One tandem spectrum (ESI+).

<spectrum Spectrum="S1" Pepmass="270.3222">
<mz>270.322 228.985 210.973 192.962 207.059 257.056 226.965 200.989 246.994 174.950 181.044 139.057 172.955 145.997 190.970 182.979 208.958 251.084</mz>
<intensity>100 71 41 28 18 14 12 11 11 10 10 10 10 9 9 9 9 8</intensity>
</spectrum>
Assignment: Unknown. tR 7.5 min.

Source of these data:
Species: Homo sapiens
Acquired on: impact
Method: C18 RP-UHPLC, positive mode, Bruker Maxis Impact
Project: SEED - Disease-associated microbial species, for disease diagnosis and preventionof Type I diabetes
